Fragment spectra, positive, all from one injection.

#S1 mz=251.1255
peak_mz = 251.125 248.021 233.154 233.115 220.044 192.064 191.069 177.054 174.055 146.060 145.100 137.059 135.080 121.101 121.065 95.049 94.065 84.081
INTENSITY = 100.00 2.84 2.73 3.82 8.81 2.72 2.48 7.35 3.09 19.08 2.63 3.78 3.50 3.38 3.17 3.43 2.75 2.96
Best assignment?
Precursor loses H2O to 233.115. Low-mass fragments fit 121.101 C9H13+, 95.049 C6H7O+, 94.065 C6H8N+, 84.081 C5H10N+. Commonly read as 84.081 (lysine or pipecolate immonium), though other structures fit. Elutes at 2.4 min.

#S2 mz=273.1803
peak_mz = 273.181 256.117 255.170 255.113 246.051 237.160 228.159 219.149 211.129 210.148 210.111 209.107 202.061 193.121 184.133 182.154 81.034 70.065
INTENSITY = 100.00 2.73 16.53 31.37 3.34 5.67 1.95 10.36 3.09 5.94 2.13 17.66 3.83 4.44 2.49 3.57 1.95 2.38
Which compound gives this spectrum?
Ion formula C13H25N2O4+; adduct and structure open. This scan alone may not settle the call. Elutes at 2.4 min.

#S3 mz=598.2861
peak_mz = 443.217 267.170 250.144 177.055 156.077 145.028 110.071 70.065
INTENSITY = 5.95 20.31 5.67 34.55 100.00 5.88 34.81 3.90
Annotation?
Tentative formulas, best first: C30H40N5O8+ 0.12. Low-mass fragments fit 156.077 C6H10N3O2+, 110.071 C5H8N3+. Commonly read as 110.071 (histidine immonium), though other structures fit. Elutes at 2.4 min.

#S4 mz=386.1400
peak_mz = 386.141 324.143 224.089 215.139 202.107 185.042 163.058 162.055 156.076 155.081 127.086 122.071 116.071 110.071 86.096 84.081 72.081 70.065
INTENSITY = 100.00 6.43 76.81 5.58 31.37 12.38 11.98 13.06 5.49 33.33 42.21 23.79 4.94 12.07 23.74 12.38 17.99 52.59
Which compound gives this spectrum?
Low-mass fragments fit 155.081 C7H11N2O2+, 127.086 C6H11N2O+, 122.071 C6H8N3+, 116.071 C5H10NO2+, 110.071 C5H8N3+, 86.096 C5H12N+, 84.081 C5H10N+, 72.081 C4H10N+, 70.065 C4H8N+. Commonly read as 110.071 (histidine immonium), 86.096 (leucine or isoleucine immonium), 84.081 (lysine or pipecolate immonium), though other structures fit. Elutes at 2.4 min.

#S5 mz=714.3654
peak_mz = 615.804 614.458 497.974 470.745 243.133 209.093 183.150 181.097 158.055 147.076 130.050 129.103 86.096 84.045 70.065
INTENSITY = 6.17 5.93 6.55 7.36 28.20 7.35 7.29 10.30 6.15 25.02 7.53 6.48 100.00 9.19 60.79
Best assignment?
Ion C31H52N7O12+, likely [M+H]+ of C31H51N7O12; structure open. Likely class: Polypeptides. (p = 0.80). Elutes at 2.5 min.
Fragment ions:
- 243.133 C11H19N2O4+
- 209.093 C10H13N2O3+
- 183.150 C10H19N2O+
- 181.097 C9H13N2O2+
- 158.055 C5H8N3O3+
- 147.076 C5H11N2O3+
- 130.050 C5H8NO3+
- 129.103 C6H13N2O+
- 86.096 C5H12N+
- 84.045 C4H6NO+
- 70.065 C4H8N+

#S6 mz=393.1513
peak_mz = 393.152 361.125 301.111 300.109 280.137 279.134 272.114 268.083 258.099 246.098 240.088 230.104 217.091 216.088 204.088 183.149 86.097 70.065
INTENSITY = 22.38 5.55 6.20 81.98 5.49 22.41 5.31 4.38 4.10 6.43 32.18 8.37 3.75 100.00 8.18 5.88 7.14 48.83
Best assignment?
[M+H]+ of C16H20N6O6; best candidate, uncertain: COC(=O)NC(C(=O)OC)C(O)Cc1c(C)nc2n(C)c3nc[nH]c3c(=O)n12. Likely class: Carboxylic acids and derivatives. (p = 0.64). Elutes at 2.5 min.
Possible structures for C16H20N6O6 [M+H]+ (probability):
- COC(=O)NC(C(=O)OC)C(O)Cc1c(C)nc2n(C)c3nc[nH]c3c(=O)n12: 64%
- COC(=O)NC(CC(O)c1c(C)nc2n(C)c3nc[nH]c3c(=O)n12)C(=O)OC (in silico): 3%
- not listed: 33%
Fragment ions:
- 393.152 C16H21N6O6+ (precursor)
- 361.125 C15H17N6O5+ loss of CH4O
- 300.109 C14H14N5O3+ loss of C2H7NO3
- 279.134 C14H19N2O4+ loss of C2H2N4O2
- 268.083 C13H10N5O2+ loss of C3H11NO4
- 258.099 C12H12N5O2+ loss of C4H9NO4
- 246.098 C11H12N5O2+ loss of C5H9NO4
- 240.088 C12H10N5O+ loss of C4H11NO5
- 230.104 C11H12N5O+ loss of C5H9NO5
- 216.088 C10H10N5O+ loss of C6H11NO5
- 204.088 C9H10N5O+ loss of C7H11NO5
- 86.097 C5H12N+
- 70.065 C4H8N+

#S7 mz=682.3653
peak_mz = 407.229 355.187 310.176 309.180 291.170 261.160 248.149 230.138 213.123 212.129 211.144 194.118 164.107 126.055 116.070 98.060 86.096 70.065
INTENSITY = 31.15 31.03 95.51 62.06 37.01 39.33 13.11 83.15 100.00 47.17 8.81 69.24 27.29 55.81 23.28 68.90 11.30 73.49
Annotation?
Low-mass fragments fit 164.107 C10H14NO+, 126.055 C6H8NO2+, 116.070 C5H10NO2+, 98.060 C5H8NO+, 86.096 C5H12N+, 70.065 C4H8N+. Commonly read as 70.065 (proline immonium), though other structures fit. Elutes at 2.5 min.

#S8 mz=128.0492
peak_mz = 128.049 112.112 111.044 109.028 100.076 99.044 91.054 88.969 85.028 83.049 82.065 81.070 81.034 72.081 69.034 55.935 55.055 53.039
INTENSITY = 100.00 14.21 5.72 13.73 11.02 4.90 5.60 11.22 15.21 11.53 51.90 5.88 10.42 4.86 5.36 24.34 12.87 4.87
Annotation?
Ion formula C9H6N+; adduct and structure open. This ion alone may not settle the call. Elutes at 2.5 min.

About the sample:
Species: Homo sapiens
Acquired on: Q Exactive
Preparation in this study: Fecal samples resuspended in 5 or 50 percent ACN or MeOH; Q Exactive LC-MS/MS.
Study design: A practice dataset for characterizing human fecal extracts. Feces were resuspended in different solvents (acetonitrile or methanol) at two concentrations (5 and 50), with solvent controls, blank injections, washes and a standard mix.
Run details: material: feces; extract: 5% methanol
Project: Fecal characterization test dataset
